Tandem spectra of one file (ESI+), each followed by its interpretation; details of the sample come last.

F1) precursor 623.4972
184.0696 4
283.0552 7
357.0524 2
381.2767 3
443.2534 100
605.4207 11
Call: Best ion formula, uncertain: C36H67N2O6+. Another ion of the same compound would help confirm this. Much of the strong signal is not assigned to this ion. Observed at 19.7 min.

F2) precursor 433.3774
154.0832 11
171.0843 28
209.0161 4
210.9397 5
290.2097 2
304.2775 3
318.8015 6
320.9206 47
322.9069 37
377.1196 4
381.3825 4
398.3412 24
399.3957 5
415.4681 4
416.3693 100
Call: Best ion formula, uncertain: C27H49N2O2+. A better scan would help confirm this. Much of the strong signal is not assigned to this ion. Observed at 19.7 min.

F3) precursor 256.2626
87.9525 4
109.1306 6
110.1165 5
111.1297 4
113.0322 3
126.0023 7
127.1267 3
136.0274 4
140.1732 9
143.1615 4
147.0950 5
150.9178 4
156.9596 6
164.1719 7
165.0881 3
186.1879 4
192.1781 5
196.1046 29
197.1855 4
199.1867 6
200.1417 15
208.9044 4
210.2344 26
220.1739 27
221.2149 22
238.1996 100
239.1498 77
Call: Best ion formula, uncertain: C16H34NO+. A better scan would help confirm this. Observed at 19.7 min.

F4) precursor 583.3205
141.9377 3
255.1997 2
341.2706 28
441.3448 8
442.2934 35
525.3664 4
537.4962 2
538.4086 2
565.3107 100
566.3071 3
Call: Ion C27H52O11P+, likely [M+H]+ of C27H51O11P; structure open. A better scan would help confirm this. Observed at 19.8 min.
Chance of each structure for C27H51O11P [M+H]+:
CCCCCCCCCCCCCCCCCC(=O)OCC(COP(=O)(O)OCCO)OC(=O)CCC(=O)O (in silico), p=0.11
something else, p=0.89
Peak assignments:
565.3107 C27H50O10P+
442.2934 C24H42O7+•

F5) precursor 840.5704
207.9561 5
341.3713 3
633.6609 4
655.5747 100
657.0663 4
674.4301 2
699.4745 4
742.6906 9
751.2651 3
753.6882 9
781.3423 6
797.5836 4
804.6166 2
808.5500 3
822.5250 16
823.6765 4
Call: Likely the lipid PS 40:4 (C46H82NO10P, [M+H]+). Observed at 19.8 min.

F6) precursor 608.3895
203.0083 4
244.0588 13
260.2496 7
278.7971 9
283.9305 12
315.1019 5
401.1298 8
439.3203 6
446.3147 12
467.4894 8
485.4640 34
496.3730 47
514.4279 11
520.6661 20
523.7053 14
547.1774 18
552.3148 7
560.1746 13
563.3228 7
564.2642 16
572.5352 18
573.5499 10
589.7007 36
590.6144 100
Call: Composition C30H59NO9P+; not identified further. A better scan would help confirm this. Observed at 19.9 min.

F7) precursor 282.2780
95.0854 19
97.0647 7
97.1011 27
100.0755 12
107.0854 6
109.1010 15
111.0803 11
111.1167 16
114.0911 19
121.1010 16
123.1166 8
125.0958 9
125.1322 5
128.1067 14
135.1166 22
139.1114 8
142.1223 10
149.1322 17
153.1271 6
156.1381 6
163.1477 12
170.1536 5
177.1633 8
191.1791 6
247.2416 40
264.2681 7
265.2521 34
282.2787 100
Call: A weak lead: FA 18:1 amide, C18H35NO, [M+H]+. Observed at 19.9 min.
Peak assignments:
282.2787 precursor
265.2521 C18H33O+
264.2681 C18H34N+
247.2416 C18H31+
170.1536 C10H20NO+
156.1381 C9H18NO+
153.1271 C10H17O+
149.1322 C11H17+
142.1223 C8H16NO+
139.1114 C9H15O+
135.1166 C10H15+
128.1067 C7H14NO+
125.1322 C9H17+
125.0958 C8H13O+
123.1166 C9H15+
121.1010 C9H13+
114.0911 C6H12NO+
111.1167 C8H15+
111.0803 C7H11O+
109.1010 C8H13+
107.0854 C8H11+
100.0755 C5H10NO+
97.1011 C7H13+
97.0647 C6H9O+
95.0854 C7H11+

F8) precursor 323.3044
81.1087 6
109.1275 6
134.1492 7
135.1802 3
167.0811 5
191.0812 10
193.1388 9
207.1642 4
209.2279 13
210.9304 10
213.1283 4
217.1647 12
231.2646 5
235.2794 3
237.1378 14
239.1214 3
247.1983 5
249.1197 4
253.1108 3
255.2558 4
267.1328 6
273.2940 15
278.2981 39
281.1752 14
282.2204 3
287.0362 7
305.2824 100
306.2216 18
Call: Best ion formula, uncertain: C20H39N2O+. A better scan would help confirm this. Observed at 19.9 min.

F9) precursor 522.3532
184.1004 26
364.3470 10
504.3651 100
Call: Best ion formula, uncertain: C26H53NO7P+. Much of the strong signal is not assigned to this ion. Observed at 20.0 min.

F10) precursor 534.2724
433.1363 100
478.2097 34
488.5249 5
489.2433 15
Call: Best ion formula, uncertain: C34H36N3O3+. A better scan would help confirm this. Much of the strong signal is not assigned to this ion. Observed at 20.0 min.

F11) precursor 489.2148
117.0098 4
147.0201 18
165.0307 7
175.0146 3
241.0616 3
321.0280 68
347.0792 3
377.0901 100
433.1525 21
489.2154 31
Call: Ranked ion formulas (unconfirmed): C23H39O7P2+ (100% of fragment height); C28H35NaO4P+ (100% of fragment height). Precursor loses C4H8 to 433.1525. Observed at 20.1 min.

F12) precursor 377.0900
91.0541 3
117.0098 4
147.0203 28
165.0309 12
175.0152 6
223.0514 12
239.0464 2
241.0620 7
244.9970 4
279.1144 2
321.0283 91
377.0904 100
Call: Likely metal adduct ion. Observed at 20.1 min.

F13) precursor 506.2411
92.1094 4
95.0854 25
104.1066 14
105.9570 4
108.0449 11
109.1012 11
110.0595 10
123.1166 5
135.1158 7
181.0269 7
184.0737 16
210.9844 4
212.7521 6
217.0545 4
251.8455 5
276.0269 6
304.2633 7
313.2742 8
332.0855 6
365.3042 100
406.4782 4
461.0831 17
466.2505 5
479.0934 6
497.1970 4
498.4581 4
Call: Fragments with one fitting formula: 123.1166 C9H15+, 110.0595 C6H8NO+, 109.1012 C8H13+, 104.1066 C5H14NO+, 95.0854 C7H11+. Observed at 20.2 min.

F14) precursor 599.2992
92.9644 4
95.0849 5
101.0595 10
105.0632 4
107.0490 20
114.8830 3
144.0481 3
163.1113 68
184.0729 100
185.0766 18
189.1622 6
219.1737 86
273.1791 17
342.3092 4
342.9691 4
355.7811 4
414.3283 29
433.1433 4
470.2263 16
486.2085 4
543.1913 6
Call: Fragments with one fitting formula: 163.1113 C11H15O+, 107.0490 C7H7O+, 101.0595 C5H9O2+. Observed at 20.3 min.

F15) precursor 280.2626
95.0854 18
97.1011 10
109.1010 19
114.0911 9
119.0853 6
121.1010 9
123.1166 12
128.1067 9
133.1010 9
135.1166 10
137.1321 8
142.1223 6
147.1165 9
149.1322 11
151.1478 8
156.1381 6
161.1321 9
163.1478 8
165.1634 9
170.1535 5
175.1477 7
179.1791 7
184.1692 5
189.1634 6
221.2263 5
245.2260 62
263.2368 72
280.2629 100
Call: Likely the lipid FA 18:2 amide (C18H33NO, [M+H]+). Observed at 20.4 min.
Peak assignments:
280.2629 precursor
263.2368 C18H31O+
245.2260 C18H29+
221.2263 C16H29+
184.1692 C11H22NO+
179.1791 C13H23+
170.1535 C10H20NO+
165.1634 C12H21+
163.1478 C12H19+
156.1381 C9H18NO+
151.1478 C11H19+
149.1322 C11H17+
147.1165 C11H15+
142.1223 C8H16NO+
137.1321 C10H17+
135.1166 C10H15+
133.1010 C10H13+
128.1067 C7H14NO+
123.1166 C9H15+
121.1010 C9H13+
119.0853 C9H11+
114.0911 C6H12NO+
109.1010 C8H13+
97.1011 C7H13+
95.0854 C7H11+

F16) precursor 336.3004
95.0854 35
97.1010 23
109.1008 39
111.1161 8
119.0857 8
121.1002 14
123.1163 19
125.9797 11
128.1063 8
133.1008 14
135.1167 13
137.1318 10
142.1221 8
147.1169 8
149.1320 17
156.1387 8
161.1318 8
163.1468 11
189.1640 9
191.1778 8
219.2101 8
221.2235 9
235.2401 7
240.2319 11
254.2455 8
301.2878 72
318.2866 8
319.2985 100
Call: Fragments with one fitting formula: 161.1318 C12H17+, 149.1320 C11H17+, 147.1169 C11H15+, 142.1221 C8H16NO+, 137.1318 C10H17+, 135.1167 C10H15+, 133.1008 C10H13+, 123.1163 C9H15+, 119.0857 C9H11+, 111.1161 C8H15+, 109.1008 C8H13+, 97.1010 C7H13+, 95.0854 C7H11+. Observed at 20.5 min.

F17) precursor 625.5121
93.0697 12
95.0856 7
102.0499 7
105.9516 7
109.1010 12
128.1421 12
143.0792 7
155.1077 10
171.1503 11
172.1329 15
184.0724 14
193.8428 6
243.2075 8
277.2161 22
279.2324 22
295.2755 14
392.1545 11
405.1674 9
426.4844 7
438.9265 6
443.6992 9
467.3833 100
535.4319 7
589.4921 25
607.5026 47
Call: Ion C36H69N2O6+, likely [M+H]+ of C36H68N2O6; structure open. Observed at 20.6 min.
Peak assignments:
607.5026 C36H67N2O5+
589.4921 C36H65N2O4+
467.3833 C27H51N2O4+
279.2324 C18H31O2+
277.2161 C18H29O2+
184.0724 C9H12O4+•
172.1329 C9H18NO2+
128.1421 C8H18N+
109.1010 C8H13+
95.0856 C7H11+
93.0697 C7H9+

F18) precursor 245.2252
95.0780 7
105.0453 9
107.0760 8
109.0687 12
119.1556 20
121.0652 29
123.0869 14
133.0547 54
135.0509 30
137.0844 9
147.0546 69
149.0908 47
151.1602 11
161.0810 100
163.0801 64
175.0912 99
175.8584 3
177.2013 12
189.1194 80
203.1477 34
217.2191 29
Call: Composition C18H29+; not identified further. A better scan would help confirm this. Much of the strong signal is not assigned to this ion. Observed at 20.7 min.

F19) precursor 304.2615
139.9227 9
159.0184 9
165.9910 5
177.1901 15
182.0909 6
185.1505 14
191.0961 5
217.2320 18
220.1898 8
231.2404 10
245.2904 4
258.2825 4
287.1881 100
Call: Best ion formula, uncertain: C20H34NO+. A better scan would help confirm this. Observed at 20.8 min.

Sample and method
Sample origin: Mus musculus
Mass spectrometer: LTQ Orbitrap Velos
Preparation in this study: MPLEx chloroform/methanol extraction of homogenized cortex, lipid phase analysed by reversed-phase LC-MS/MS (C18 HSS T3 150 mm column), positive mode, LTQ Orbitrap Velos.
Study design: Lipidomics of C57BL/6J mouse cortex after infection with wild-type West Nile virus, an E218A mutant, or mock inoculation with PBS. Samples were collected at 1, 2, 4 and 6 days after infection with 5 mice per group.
Sample: method: LC-MS/MS lipidomics, positive mode, C18 150 mm; time: 6 days; treatment: mock (PBS); material: brain cortex; extract: MPLEx chloroform/methanol, lipid phase; strain: C57BL/6J
Dataset: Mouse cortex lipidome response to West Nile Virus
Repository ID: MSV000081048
